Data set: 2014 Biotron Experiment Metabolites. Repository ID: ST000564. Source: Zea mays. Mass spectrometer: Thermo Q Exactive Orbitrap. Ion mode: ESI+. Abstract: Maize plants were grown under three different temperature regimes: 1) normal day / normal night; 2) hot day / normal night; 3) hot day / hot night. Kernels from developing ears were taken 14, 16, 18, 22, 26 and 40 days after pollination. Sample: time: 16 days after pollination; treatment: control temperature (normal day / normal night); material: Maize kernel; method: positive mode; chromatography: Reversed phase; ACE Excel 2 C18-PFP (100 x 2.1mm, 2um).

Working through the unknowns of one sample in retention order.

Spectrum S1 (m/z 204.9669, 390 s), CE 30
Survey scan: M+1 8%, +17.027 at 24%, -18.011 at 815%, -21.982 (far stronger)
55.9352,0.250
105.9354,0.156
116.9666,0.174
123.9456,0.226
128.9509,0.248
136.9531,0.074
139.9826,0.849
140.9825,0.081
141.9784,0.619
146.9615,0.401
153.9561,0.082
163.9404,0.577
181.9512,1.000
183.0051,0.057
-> Likely inorganic or metal-containing ion.

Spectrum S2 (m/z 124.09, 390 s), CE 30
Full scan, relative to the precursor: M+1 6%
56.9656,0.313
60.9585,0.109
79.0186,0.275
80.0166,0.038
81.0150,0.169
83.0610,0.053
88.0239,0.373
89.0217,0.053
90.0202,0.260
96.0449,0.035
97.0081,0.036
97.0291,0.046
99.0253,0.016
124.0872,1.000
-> No formula scored well. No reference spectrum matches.

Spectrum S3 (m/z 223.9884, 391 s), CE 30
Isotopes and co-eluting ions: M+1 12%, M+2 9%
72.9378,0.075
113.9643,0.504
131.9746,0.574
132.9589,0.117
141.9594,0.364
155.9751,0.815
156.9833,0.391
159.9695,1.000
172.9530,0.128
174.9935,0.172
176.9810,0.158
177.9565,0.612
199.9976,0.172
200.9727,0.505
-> Likely inorganic or metal-containing ion.

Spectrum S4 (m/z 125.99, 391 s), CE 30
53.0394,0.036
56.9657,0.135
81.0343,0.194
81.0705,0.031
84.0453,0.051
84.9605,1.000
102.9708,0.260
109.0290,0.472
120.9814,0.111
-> No formula scored well. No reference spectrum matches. The spectrum may be mixed.

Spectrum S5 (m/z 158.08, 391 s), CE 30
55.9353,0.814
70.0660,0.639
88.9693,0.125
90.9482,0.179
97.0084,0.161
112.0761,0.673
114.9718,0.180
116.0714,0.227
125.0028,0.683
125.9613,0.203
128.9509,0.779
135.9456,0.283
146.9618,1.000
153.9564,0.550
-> Small ions: 116.0714 C5H10NO2+. No formula scored well. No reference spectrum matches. The spectrum may be mixed.

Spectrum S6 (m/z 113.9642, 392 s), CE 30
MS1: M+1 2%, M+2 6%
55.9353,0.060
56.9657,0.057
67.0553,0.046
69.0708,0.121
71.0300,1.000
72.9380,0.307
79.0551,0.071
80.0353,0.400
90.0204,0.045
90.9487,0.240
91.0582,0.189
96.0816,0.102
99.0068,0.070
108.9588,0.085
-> No formula scored well. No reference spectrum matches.

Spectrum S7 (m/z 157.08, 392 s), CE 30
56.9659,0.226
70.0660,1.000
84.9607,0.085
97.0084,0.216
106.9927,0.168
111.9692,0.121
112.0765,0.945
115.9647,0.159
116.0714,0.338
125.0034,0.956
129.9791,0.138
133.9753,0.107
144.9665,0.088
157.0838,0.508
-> Small ions: 70.0660 C4H8N+. Often a marker: 70.0660 (proline immonium); isomers are possible. No formula scored well. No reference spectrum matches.

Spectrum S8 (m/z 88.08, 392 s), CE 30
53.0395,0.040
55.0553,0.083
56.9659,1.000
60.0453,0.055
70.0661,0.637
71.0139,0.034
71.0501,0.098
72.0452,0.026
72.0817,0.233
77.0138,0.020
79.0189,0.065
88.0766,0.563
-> No formula scored well. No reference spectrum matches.

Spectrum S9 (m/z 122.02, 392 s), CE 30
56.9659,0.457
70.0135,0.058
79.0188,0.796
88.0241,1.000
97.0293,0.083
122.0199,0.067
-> No formula scored well. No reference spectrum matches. The spectrum may be mixed.

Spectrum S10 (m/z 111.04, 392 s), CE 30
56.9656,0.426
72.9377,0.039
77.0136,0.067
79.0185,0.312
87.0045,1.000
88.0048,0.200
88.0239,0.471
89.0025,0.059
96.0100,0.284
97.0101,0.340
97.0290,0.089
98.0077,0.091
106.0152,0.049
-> No formula scored well. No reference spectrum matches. The spectrum may be mixed.

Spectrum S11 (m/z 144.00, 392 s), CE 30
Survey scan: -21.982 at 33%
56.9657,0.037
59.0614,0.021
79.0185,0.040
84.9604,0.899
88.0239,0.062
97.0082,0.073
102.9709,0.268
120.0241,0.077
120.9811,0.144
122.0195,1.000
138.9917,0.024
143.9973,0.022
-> Likely inorganic or metal-containing ion.

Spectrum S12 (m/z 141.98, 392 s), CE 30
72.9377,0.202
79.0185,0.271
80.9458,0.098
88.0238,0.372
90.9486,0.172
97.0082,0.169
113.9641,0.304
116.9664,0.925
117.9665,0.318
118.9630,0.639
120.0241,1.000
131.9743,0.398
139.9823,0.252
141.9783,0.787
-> Likely inorganic or metal-containing ion. The spectrum may be mixed.

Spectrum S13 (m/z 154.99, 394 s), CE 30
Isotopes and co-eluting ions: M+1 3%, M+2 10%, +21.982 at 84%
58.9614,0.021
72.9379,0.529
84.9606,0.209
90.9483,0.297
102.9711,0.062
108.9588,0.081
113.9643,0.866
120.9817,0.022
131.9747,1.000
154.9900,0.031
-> Likely inorganic or metal-containing ion.

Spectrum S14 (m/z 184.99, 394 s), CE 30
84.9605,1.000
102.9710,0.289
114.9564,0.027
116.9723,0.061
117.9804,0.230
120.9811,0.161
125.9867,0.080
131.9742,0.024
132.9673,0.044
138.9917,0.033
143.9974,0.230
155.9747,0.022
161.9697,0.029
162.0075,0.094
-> Likely inorganic or metal-containing ion.

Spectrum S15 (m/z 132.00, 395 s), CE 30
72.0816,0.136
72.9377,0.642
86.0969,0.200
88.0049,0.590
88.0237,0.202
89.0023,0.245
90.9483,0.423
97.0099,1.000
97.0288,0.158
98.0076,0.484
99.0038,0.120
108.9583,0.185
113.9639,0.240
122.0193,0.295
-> No formula scored well. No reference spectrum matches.

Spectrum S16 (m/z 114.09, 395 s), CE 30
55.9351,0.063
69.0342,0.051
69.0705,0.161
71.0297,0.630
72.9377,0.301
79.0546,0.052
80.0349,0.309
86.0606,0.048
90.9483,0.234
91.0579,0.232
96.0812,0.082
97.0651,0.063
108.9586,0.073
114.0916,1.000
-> Small ions: 96.0812 C6H10N+, 86.0606 C4H8NO+, 69.0705 C5H9+. No formula scored well. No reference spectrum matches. The spectrum may be mixed.

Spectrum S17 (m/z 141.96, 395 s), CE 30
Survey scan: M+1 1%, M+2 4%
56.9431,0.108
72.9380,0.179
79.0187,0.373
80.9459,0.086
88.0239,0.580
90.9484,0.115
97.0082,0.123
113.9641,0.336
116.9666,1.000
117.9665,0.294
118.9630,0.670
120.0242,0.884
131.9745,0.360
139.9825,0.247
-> No formula scored well. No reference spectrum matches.

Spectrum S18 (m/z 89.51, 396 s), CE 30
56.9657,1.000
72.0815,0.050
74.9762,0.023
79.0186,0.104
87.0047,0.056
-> No formula scored well. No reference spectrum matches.

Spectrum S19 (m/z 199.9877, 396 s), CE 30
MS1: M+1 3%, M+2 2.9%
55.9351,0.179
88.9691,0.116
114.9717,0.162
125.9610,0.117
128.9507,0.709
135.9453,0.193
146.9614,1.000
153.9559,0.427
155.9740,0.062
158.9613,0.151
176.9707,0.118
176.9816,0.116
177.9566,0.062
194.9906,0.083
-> Likely inorganic or metal-containing ion.

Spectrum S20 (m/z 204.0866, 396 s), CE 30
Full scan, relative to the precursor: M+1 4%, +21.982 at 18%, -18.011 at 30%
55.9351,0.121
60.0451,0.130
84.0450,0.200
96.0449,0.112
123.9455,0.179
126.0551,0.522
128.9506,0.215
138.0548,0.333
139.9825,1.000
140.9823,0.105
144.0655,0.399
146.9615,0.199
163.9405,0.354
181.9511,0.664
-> Small ions: 144.0655 C6H10NO3+, 84.0450 C4H6NO+, 60.0451 C2H6NO+. Often a marker: 84.0450 (glutamate or glutamine fragment); isomers are possible. No formula scored well. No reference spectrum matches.

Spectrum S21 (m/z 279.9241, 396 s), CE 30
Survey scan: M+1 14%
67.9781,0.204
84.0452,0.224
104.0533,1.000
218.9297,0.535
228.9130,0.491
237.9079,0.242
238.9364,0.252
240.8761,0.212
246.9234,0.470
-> Likely inorganic or metal-containing ion.

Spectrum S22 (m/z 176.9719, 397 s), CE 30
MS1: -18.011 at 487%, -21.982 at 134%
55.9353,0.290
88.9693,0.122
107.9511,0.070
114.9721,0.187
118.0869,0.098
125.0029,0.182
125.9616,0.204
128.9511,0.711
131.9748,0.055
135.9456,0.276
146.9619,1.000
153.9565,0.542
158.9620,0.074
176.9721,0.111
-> Likely inorganic or metal-containing ion.

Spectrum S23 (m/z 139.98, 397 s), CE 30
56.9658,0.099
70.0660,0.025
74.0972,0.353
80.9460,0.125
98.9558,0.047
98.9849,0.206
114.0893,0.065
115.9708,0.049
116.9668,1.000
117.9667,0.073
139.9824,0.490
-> Likely inorganic or metal-containing ion. The spectrum may be mixed.

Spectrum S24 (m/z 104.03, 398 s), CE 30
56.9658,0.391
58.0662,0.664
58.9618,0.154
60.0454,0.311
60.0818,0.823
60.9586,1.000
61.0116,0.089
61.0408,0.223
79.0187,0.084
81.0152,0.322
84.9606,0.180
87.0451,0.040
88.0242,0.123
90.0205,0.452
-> No formula scored well. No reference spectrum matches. The spectrum may be mixed.

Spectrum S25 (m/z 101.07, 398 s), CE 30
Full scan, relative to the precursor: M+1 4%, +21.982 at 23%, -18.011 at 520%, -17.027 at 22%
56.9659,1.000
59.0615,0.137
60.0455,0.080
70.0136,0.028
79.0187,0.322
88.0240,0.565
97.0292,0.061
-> Small ions: 59.0615 C2H7N2+. No formula scored well. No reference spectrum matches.

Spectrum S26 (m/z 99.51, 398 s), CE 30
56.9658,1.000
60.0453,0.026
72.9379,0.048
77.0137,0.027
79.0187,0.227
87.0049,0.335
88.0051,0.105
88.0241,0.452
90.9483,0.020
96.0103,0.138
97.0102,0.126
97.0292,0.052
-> No formula scored well. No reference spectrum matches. The spectrum may be mixed.

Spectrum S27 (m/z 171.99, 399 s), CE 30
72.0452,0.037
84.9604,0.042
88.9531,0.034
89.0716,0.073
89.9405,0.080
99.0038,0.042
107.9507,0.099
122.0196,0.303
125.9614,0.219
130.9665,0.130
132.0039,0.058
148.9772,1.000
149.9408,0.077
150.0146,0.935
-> Likely iron adduct ion: FeC2H9N2O2Na+.

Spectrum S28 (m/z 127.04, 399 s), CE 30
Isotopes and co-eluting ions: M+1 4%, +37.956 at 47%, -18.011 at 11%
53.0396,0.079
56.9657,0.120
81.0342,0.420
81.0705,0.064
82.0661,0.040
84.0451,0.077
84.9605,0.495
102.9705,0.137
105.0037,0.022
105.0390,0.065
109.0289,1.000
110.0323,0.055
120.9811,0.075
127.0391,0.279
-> Small ions: 81.0342 C5H5O+, 53.0396 C4H5+. No formula scored well. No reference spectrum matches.

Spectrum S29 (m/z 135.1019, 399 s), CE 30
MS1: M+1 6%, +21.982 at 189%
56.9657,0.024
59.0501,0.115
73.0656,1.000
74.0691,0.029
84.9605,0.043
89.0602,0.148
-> Small ions: 89.0602 C4H9O2+, 73.0656 C4H9O+, 59.0501 C3H7O+. No formula scored well. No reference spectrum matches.
